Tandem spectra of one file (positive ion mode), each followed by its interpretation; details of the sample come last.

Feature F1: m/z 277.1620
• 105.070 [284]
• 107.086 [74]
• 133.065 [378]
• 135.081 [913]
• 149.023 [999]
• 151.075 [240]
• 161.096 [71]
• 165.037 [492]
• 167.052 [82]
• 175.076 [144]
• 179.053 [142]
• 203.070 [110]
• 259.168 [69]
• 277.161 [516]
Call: Fragments with one fitting formula: 135.081 C9H11O+, 107.086 C8H11+, 105.070 C8H9+. Formula: undetermined. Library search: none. RT = 564 s

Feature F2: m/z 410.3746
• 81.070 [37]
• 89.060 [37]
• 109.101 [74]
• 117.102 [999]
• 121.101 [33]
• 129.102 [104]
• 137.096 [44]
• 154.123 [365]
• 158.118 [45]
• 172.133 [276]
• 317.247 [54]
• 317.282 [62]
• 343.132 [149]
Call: Fragments with one fitting formula: 172.133 C9H18NO2+, 154.123 C9H16NO+, 129.102 C6H13N2O+, 117.102 C5H13N2O+, 109.101 C8H13+. Tentative formulas, best first: C24H48N3O2+, score 0.38. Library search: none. RT = 694 s

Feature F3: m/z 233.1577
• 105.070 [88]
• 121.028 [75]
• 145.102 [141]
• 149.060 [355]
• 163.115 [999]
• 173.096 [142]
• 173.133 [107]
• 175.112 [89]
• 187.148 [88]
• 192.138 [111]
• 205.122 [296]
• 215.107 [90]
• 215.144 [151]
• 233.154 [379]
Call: Best ion formula, uncertain: C12H25O2S+. Another ion of the same compound would help confirm this. RT = 487 s

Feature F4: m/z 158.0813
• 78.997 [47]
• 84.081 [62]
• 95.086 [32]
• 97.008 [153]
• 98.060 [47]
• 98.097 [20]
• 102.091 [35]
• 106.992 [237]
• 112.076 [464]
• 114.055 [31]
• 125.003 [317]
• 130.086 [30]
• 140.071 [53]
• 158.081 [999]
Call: Composition C7H12NO3+; not identified further. RT = 94 s

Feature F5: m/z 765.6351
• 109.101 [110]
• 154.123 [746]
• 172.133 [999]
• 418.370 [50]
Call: Fragments with one fitting formula: 172.133 C9H18NO2+, 154.123 C9H16NO+, 109.101 C8H13+. Formula: undetermined. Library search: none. RT = 722 s

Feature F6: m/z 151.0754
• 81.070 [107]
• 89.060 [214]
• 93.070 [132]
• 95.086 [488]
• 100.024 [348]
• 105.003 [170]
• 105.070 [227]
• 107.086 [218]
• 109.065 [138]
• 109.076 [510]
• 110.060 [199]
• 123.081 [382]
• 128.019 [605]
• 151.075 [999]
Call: Composition C9H11O2+; not identified further. RT = 99 s

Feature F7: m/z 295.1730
• 79.054 [54] "C6H7+"
• 105.070 [283] "C8H9+"
• 107.086 [108] "C8H11+"
• 131.085 [84] "C10H11+"
• 133.065 [403] "C9H9O+"
• 134.073 [212] "C9H10O+•"
• 135.081 [999] "C9H11O+"
• 149.096 [90] "C10H13O+"
• 151.076 [203] "C9H11O2+"
• 165.037 [479] "C9H9OS+"
• 167.053 [115] "C9H11OS+"
• 179.053 [152] "C10H11OS+"
• 277.162 [201] "C17H25OS+ (loss of H2O)"
• 295.172 [180] "C17H27O2S+ precursor"
Call: Best ion formula, uncertain: C17H27O2S+. Estimated probability 0.79. RT = 662 s

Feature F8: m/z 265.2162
• 81.070 [239] "C6H9+"
• 93.070 [197] "C7H9+"
• 95.086 [311] "C7H11+"
• 107.086 [218] "C8H11+"
• 109.101 [201] "C8H13+"
• 121.101 [412] "C9H13+"
• 133.101 [197] "C10H13+"
• 147.117 [245] "C11H15+"
• 149.042 [454]
• 163.058 [340]
• 203.180 [331] "C15H23+ (loss of C2H6O2)"
• 229.195 [236] "C17H25+ (loss of 2 H2O)"
• 247.206 [236] "C17H27O+ (loss of H2O)"
• 265.216 [999] "C17H29O2+ precursor"
Call: Composition C17H29O2+; not identified further. Estimated probability 1.00. RT = 623 s

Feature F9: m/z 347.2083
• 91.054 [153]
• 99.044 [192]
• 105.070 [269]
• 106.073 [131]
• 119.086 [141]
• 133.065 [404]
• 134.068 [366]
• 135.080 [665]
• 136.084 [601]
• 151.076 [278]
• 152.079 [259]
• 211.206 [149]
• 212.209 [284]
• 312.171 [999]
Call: Best ion formula, uncertain: C17H32NO4S+. What was isolated is the M+1 isotope of that ion. RT = 573 s

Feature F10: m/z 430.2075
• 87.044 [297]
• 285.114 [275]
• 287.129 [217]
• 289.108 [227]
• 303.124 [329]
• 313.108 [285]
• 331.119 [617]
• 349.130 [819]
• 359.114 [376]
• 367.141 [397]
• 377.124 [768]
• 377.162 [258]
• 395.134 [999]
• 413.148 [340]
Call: Likely metal adduct ion. Estimated probability 0.71. RT = 223 s

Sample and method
Source given for the study: environmental samples
Instrument: Q Exactive
Study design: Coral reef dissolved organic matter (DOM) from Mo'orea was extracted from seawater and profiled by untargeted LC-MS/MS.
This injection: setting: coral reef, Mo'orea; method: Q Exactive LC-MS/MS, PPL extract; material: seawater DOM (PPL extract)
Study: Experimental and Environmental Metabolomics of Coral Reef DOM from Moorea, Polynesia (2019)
